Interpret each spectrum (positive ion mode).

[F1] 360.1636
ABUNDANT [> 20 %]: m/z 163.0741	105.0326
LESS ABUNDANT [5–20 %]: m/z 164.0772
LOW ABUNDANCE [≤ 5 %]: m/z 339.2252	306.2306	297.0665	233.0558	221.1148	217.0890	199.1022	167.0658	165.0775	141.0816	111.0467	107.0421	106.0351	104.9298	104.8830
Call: Likely formula C16H22O8 ([M+NH4]+, ion C16H26NO8+). A better scan would help confirm this. Retention time: 0.8 min.
Annotated peaks: 163.0741: C10H11O2+ | 105.0326: C7H5O+

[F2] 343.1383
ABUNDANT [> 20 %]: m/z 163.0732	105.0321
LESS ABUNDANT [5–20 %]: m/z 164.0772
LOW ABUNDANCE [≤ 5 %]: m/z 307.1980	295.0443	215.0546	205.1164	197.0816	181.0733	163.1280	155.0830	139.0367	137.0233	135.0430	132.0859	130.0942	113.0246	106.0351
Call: Best ion formula, uncertain: C16H23O8+. Another ion of the same compound would help confirm this. Retention time: 0.8 min.
Annotated peaks: 163.0732: C10H11O2+ | 105.0321: C7H5O+

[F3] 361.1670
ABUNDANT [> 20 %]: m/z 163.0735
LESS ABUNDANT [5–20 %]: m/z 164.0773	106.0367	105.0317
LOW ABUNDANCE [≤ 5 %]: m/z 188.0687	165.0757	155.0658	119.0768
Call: Best ion formula, uncertain: C20H25O6+. Another ion of the same compound would help confirm this. Retention time: 1.2 min.
Annotated peaks: 163.0735: C10H11O2+ | 105.0317: C7H5O+

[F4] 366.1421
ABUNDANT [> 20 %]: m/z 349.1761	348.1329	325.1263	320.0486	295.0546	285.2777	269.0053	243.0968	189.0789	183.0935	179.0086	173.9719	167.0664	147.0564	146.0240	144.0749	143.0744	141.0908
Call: Best ion formula, uncertain: C20H20N3O4+. A better scan would help confirm this. Retention time: 1.3 min.
Candidates for C20H19N3O4 [M+H]+, with the chance of each: CC(=O)c1ccc(NC(=O)NC(Cc2c[nH]c3ccccc23)C(=O)O)cc1 25% | not listed 75%
Annotated peaks: 348.1329: C20H18N3O3+ | 144.0749: C5H10N3O2+ | 141.0908: C8H13O2+

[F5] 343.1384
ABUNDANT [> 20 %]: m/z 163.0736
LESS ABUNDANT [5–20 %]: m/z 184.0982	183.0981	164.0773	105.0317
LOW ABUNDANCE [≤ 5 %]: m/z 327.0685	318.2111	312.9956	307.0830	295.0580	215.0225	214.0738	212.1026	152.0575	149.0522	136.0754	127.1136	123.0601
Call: Best ion formula, uncertain: C16H23O8+. Another ion of the same compound would help confirm this. Retention time: 1.4 min.
Annotated peaks: 163.0736: C10H11O2+ | 105.0317: C7H5O+

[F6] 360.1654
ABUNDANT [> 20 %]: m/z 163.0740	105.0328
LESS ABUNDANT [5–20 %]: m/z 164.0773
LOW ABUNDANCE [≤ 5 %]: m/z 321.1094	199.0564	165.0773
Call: Best ion formula, uncertain: C16H26NO8+. A better scan would help confirm this. Retention time: 1.5 min.
Annotated peaks: 163.0740: C10H11O2+ | 105.0328: C7H5O+

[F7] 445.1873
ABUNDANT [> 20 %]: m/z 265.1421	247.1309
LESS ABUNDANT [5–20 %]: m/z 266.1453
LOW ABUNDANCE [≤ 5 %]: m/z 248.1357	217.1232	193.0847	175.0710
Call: Best ion formula, uncertain: C22H30NaO8+. A better scan would help confirm this. Retention time: 2.5 min.

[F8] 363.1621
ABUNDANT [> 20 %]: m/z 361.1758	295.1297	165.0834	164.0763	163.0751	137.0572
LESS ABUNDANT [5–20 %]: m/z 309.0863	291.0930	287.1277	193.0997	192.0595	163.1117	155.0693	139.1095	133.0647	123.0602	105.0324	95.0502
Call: Best ion formula, uncertain: C20H24FO5+. A better scan would help confirm this. Retention time: 2.9 min.
Annotated peaks: 139.1095: C9H15O+ | 137.0572: C8H9O2+ | 123.0602: C8H8F+

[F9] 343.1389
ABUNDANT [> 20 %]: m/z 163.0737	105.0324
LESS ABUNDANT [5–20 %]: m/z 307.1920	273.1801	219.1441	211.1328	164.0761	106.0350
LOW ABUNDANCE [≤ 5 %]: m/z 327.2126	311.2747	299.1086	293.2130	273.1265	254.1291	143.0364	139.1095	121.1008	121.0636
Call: Best ion formula, uncertain: C16H23O8+. Another ion of the same compound would help confirm this. Retention time: 4.3 min.
Annotated peaks: 211.1328: C12H19O3+ | 163.0737: C10H11O2+ | 139.1095: C9H15O+ | 121.1008: C9H13+ | 121.0636: C8H9O+ | 105.0324: C7H5O+

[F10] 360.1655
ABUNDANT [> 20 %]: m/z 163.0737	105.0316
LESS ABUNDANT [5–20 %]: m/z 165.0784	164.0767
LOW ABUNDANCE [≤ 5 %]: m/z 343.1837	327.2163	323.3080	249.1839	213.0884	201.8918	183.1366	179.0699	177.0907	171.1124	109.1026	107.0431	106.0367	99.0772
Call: Likely formula C16H22O8 ([M+NH4]+, ion C16H26NO8+). Retention time: 4.4 min.
Annotated peaks: 163.0737: C10H11O2+ | 105.0316: C7H5O+

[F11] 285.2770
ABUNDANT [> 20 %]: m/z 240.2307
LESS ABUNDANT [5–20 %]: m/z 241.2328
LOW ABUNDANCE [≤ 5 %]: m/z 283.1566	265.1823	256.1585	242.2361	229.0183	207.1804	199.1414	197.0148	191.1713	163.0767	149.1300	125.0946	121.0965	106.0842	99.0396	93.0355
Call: Best ion formula, uncertain: C18H37O2+. A better scan would help confirm this. Retention time: 4.5 min.

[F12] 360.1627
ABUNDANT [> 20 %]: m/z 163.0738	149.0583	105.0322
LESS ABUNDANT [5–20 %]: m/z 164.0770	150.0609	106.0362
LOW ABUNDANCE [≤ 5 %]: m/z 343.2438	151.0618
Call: Best ion formula, uncertain: C16H26NO8+. Retention time: 5.4 min.
Annotated peaks: 163.0738: C10H11O2+ | 149.0583: C9H9O2+ | 105.0322: C7H5O+

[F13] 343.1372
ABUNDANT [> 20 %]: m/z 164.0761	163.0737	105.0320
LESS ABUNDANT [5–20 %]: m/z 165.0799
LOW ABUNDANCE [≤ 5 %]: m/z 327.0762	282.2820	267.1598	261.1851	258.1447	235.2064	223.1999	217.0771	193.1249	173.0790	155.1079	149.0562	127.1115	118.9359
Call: Best ion formula, uncertain: C16H23O8+. Retention time: 5.5 min.
Candidates for C16H22O8 [M+H]+, with the chance of each: O=C(OCCCOC1OC(CO)C(O)C(O)C1O)c1ccccc1 (in silico) 10% | not listed 90%
Annotated peaks: 163.0737: C10H11O2+ | 105.0320: C7H5O+

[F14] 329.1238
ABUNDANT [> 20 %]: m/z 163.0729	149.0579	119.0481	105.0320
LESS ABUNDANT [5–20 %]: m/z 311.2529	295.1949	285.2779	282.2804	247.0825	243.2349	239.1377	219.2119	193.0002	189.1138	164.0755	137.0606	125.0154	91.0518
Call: Likely formula C16H16N4O4 ([M+H]+, ion C16H17N4O4+). Retention time: 5.7 min.
Annotated peaks: 149.0579: C9H9O2+ | 137.0606: C8H9O2+ | 119.0481: C8H7O+ | 105.0320: C7H5O+

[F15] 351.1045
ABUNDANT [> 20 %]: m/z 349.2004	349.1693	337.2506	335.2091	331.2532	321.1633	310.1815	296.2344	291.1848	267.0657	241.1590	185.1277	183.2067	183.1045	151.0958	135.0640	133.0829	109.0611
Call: Best ion formula, uncertain: C16H16N4NaO4+. Another ion of the same compound would help confirm this. Retention time: 5.7 min.

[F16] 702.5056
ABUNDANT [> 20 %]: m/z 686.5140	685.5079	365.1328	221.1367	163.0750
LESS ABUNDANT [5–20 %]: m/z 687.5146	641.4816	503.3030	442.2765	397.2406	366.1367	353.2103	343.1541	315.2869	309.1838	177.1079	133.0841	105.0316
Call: Best ion formula, uncertain: C38H73NO8P+. This spectrum alone may not be enough to confirm it. Retention time: 6.6 min.
Annotated peaks: 343.1541: C20H23O5+ | 315.2869: C19H39O3+ | 163.0750: C10H11O2+ | 105.0316: C7H5O+

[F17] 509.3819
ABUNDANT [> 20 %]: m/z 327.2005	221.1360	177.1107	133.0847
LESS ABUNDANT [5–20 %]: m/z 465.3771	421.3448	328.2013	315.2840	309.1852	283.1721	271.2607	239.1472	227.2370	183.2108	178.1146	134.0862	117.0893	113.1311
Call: Best ion formula, uncertain: C30H53O6+. A better scan would help confirm this. Retention time: 6.8 min.
Annotated peaks: 315.2840: C19H39O3+ | 271.2607: C17H35O2+ | 239.1472: C10H23O6+ | 227.2370: C15H31O+ | 183.2108: C13H27+ | 117.0893: C6H13O2+ | 113.1311: C8H17+

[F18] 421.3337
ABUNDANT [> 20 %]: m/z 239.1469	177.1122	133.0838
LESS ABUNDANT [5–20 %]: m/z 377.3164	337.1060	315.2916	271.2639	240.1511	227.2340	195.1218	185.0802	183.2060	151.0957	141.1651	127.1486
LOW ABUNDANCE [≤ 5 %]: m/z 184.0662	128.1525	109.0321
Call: Best ion formula, uncertain: C26H45O4+. A better scan would help confirm this. Some main peaks are unassigned, so the spectrum may be mixed. Retention time: 6.8 min.

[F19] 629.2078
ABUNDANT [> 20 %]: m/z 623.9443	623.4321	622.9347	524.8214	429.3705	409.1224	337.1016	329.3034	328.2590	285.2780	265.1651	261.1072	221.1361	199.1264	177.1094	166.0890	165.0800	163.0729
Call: Best ion formula, uncertain: C26H38NaO16+. Another ion of the same compound would help confirm this. Retention time: 7.0 min.

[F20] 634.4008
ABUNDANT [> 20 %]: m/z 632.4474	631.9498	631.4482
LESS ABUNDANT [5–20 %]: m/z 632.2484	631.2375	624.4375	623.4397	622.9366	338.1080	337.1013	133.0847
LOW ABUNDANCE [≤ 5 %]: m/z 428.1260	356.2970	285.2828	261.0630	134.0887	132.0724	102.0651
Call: Best ion formula, uncertain: C32H61NO9P+. A better scan would help confirm this. Some main peaks are unassigned, so the spectrum may be mixed. Retention time: 7.0 min.

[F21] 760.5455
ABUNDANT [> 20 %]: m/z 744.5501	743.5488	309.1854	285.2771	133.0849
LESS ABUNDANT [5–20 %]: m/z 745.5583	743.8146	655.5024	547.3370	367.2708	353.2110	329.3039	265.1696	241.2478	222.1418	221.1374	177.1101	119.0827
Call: Best ion formula, uncertain: C37H78NO14+. Retention time: 7.2 min.

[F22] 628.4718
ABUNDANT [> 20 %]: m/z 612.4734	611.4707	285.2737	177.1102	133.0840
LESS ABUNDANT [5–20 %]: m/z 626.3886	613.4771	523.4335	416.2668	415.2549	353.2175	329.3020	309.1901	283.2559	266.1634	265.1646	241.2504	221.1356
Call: Best ion formula, uncertain: C34H66N3O5S+. Retention time: 7.3 min.
Candidates for C34H65N3O5S [M+H]+, with the chance of each: Squalamine, CC(C)C(CCC(C)C1CCC2C3C(O)CC4CC(NCCCNCCCCN)CCC4(C)C3CCC12C)OS(=O)(=O)O 35% | not listed 65%
Annotated peaks: 523.4335: C32H59O5+ | 329.3020: C20H41O3+ | 266.1634: C17H20N3+ | 241.2504: C16H33O+

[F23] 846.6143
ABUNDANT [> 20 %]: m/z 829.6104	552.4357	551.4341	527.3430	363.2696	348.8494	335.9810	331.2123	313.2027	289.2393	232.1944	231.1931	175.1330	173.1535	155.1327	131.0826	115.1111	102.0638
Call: Best ion formula, uncertain: C46H89NO10P+. A better scan would help confirm this. Retention time: 7.7 min.
Annotated peaks: 552.4357: C29H63NO6P+ | 527.3430: C29H52O6P+ | 231.1931: C13H27O3+ | 175.1330: C9H19O3+ | 173.1535: C10H21O2+ | 115.1111: C7H15O+

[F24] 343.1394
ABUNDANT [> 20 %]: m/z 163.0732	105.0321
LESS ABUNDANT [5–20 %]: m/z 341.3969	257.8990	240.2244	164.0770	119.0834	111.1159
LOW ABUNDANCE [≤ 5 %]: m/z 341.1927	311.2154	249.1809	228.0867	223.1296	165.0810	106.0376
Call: Best ion formula, uncertain: C16H23O8+. Retention time: 8.2 min.
Candidates for C16H22O8 [M+H]+, with the chance of each: O=C(OCCCOC1OC(CO)C(O)C(O)C1O)c1ccccc1 (in silico) 10% | not listed 90%
Annotated peaks: 223.1296: C13H19O3+ | 163.0732: C10H11O2+ | 119.0834: C9H11+ | 111.1159: C8H15+ | 105.0321: C7H5O+

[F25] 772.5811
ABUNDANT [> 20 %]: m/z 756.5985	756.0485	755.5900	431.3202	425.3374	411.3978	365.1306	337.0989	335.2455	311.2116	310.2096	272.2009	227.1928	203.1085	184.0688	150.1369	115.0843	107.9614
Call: Best ion formula, uncertain: C43H83NO8P+. Retention time: 8.5 min.

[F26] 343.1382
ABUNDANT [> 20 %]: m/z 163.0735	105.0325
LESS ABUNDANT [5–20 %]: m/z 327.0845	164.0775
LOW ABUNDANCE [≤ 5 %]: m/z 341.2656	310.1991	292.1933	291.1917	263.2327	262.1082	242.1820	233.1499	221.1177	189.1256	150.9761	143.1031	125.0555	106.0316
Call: Likely formula C16H22O8 ([M+H]+, ion C16H23O8+). A better scan would help confirm this. Retention time: 8.8 min.
Annotated peaks: 163.0735: C10H11O2+ | 105.0325: C7H5O+

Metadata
Organism or sample type: Homo sapiens
Acquired on: maXis
Study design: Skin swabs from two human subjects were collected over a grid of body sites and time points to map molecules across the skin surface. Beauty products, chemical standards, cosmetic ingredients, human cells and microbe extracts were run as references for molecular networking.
This injection: material: skin swab
Study: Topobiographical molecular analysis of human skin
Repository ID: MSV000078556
